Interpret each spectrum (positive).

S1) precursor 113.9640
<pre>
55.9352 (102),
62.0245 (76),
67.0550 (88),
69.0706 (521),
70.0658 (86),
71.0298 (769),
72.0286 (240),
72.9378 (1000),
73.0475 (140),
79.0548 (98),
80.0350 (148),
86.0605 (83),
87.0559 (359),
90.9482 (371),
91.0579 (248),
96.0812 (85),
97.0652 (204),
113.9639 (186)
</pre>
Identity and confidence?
Likely iron adduct ion: FeC2H4NO+. (p = 0.97). tR 1.8 min.

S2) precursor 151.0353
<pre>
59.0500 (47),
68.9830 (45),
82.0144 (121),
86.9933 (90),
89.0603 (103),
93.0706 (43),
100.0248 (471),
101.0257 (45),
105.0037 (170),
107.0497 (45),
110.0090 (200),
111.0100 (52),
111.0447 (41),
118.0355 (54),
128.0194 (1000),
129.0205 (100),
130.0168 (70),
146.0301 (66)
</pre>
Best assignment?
Likely magnesium adduct ion: MgC5H7N2O2+. (p = 0.79). tR 1.9 min.

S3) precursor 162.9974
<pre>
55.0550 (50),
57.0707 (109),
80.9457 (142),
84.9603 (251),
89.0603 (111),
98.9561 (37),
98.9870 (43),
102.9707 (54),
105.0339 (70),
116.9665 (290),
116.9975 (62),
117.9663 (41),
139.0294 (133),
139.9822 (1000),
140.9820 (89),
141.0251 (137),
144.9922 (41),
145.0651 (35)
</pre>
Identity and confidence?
Likely inorganic or metal-containing ion. A better scan would help confirm this. (p = 0.68). tR 1.9 min.

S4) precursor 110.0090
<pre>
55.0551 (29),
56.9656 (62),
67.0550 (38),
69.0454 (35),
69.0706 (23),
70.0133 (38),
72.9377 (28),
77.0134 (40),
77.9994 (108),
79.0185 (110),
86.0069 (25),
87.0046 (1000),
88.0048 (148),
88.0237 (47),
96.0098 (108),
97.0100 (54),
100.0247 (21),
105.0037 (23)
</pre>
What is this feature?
Likely magnesium adduct ion: MgC3H4NO2+. (p = 0.94). tR 1.9 min.

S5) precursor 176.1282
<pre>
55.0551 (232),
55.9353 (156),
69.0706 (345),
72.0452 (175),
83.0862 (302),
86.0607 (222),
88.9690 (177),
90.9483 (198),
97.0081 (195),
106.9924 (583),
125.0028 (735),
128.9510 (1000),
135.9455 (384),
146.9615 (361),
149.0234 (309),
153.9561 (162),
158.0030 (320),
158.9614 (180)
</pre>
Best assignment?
Ion formula probably C8H18NO3+. Much of the strong signal is not assigned to this ion. tR 2.0 min.

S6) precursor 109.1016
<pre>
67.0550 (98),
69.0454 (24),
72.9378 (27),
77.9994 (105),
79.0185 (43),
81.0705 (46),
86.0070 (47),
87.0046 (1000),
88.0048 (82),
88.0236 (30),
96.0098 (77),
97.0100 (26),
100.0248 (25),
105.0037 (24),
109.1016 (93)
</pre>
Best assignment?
Composition C8H13+; not identified further. Possibly formed in the source. Much of the strong signal is not assigned to this ion. tR 2.0 min.

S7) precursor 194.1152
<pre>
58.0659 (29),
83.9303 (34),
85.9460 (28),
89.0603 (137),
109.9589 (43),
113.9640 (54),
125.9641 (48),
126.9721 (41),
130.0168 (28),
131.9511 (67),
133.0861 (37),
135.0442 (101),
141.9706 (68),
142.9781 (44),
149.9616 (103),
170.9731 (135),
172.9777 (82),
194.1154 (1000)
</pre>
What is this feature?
Likely inorganic or metal-containing ion. A better scan would help confirm this. (p = 0.78). tR 2.0 min.

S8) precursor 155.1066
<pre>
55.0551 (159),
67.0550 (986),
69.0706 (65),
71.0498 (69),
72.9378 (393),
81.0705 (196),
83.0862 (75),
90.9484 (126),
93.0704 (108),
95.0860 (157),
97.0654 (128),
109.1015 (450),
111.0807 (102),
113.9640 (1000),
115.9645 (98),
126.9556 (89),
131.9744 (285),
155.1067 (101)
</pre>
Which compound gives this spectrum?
Likely formula C9H14O2 ([M+H]+, ion C9H15O2+). (p = 0.89). tR 2.0 min.
Peaks: 155.1067 = C9H15O2+ (precursor); 111.0807 = C7H11O+ (C2H4O lost); 109.1015 = C8H13+ (CH2O2 lost); 97.0654 = C6H9O+ (C3H6O lost); 95.0860 = C7H11+ (C2H4O2 lost); 93.0704 = C7H9+ (C2H6O2 lost); 83.0862 = C6H11+ (C3H4O2 lost); 81.0705 = C6H9+ (C3H6O2 lost); 71.0498 = C4H7O+ (C5H8O lost); 69.0706 = C5H9+ (C4H6O2 lost); 67.0550 = C5H7+ (C4H8O2 lost); 55.0551 = C4H7+

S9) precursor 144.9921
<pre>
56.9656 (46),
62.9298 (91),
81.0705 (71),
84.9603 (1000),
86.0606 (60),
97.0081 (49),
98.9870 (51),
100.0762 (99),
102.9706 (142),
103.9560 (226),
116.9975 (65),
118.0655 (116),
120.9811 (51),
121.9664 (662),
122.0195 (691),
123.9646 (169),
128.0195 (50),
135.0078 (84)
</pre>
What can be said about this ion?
Likely inorganic or metal-containing ion. (p = 0.80). tR 2.1 min.

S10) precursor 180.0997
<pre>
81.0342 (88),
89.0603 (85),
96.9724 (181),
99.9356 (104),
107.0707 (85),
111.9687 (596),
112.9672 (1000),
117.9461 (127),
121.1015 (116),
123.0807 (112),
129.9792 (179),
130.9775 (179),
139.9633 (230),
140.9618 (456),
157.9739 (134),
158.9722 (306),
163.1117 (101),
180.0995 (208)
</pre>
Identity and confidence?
Composition C8H15NNaO2+; not identified further. This ion alone may not settle the call. Much of the strong signal is not assigned to this ion. tR 2.1 min.

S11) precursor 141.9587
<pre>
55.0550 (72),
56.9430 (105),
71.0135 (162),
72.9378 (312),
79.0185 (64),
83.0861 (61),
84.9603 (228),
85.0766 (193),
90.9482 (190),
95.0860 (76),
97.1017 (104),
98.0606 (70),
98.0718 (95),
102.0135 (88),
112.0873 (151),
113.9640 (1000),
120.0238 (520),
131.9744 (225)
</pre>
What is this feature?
Likely iron adduct ion: FeC3H4NO2+. (p = 0.97). tR 2.1 min.

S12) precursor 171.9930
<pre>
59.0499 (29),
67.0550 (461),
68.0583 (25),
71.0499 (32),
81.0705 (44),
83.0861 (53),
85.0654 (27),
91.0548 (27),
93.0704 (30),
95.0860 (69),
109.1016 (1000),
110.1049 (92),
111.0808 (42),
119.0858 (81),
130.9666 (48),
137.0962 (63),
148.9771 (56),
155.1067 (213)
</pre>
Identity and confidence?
Likely iron adduct ion: FeC4H8N2O2+. A better scan would help confirm this. (p = 0.93). tR 2.1 min.

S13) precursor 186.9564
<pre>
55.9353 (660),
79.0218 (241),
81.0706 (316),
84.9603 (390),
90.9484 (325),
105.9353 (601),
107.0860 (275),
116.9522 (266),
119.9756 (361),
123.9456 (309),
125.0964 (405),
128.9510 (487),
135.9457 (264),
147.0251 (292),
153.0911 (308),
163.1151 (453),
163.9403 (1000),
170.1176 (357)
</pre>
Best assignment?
Likely inorganic or metal-containing ion. A better scan would help confirm this. (p = 0.78). tR 2.1 min.

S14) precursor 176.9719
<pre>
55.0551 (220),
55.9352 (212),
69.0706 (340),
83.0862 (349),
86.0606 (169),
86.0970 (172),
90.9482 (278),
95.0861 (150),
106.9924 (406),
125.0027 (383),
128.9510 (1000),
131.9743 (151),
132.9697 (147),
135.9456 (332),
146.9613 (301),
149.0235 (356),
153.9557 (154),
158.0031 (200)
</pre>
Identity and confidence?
Likely inorganic or metal-containing ion. (p = 0.80). tR 2.1 min.

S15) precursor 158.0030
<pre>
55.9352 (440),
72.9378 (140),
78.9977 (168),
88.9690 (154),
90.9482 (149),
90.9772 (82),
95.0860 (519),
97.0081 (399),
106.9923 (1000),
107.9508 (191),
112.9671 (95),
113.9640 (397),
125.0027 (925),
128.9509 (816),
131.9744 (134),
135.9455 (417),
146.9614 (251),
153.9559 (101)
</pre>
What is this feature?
Likely iron adduct ion: FeC5H10O2+. A better scan would help confirm this. (p = 0.95). tR 2.2 min.

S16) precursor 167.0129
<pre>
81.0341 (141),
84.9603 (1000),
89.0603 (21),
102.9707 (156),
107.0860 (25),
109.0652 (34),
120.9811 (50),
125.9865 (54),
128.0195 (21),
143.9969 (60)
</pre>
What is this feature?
Likely inorganic or metal-containing ion. (p = 0.80). tR 2.2 min.

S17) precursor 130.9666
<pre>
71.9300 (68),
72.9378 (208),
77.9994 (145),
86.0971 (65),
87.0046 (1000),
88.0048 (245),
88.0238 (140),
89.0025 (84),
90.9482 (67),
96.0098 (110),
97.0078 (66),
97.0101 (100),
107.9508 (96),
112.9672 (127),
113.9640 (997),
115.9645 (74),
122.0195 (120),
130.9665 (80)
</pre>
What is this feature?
Likely iron adduct ion: FeC2H5NO2+. A better scan would help confirm this. (p = 0.95). tR 2.2 min.

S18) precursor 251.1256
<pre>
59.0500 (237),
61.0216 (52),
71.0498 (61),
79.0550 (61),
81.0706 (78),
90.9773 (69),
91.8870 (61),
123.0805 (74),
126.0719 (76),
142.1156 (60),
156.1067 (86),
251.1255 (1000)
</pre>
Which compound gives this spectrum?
Ion formula probably C12H20NaO4+. A better scan would help confirm this. (p = 0.72). tR 2.2 min.
Peaks: 251.1255 = C12H20NaO4+ (precursor); 123.0805 = C8H11O+; 81.0706 = C6H9+; 79.0550 = C6H7+; 71.0498 = C4H7O+; 59.0500 = C3H7O+

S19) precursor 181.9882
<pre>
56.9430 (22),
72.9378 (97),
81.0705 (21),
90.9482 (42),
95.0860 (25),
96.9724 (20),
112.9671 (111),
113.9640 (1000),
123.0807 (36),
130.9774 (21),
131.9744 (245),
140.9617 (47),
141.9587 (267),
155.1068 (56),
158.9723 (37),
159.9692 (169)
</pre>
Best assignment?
Likely inorganic or metal-containing ion. (p = 0.80). tR 2.3 min.

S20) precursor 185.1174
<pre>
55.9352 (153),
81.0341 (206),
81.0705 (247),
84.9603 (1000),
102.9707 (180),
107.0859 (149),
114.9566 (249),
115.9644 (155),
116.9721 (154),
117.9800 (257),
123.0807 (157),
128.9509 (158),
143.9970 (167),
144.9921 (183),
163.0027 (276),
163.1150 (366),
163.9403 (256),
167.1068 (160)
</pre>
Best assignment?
Likely formula C10H16O3 ([M+H]+, ion C10H17O3+). Much of the strong signal is not assigned to this ion. tR 2.3 min.

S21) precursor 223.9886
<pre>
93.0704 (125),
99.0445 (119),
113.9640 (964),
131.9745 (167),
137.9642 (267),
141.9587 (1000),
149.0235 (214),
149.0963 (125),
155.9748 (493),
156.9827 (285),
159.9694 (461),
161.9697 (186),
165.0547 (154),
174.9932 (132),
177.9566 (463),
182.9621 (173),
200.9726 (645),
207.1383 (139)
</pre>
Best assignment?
Likely inorganic or metal-containing ion. A better scan would help confirm this. (p = 0.78). tR 2.3 min.

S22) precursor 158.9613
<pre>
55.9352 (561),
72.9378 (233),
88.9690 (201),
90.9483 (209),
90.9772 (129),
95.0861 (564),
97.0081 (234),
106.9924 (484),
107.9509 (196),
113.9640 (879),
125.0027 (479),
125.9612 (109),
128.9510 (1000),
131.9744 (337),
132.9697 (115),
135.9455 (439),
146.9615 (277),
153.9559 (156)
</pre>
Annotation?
Likely inorganic or metal-containing ion. (p = 0.80). tR 2.3 min.

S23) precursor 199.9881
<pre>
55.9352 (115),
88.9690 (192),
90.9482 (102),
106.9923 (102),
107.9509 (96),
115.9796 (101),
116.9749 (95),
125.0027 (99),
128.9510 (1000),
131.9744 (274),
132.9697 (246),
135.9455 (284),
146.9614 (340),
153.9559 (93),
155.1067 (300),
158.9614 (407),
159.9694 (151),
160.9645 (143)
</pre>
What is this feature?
Likely inorganic or metal-containing ion. (p = 0.80). tR 2.3 min.

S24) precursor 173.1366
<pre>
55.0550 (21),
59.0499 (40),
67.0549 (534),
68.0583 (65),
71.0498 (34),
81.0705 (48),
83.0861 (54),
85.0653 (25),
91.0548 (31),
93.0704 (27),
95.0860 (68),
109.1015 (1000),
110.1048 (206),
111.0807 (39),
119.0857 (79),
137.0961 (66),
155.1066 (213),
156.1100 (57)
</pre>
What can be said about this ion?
Composition C9H18NO2+; not identified further. The selected precursor is its M+1 isotope peak. (p = 0.98). tR 2.3 min.

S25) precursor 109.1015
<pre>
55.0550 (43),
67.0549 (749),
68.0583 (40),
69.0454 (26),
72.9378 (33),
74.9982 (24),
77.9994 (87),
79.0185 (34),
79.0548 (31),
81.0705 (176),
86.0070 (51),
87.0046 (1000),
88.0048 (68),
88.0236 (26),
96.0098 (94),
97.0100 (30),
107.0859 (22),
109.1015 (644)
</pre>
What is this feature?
Composition C8H13+; not identified further. A better scan would help confirm this. tR 2.4 min.

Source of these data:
MS platform: Q Exactive
Study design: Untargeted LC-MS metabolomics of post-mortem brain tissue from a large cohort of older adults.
Run type: blank
Project: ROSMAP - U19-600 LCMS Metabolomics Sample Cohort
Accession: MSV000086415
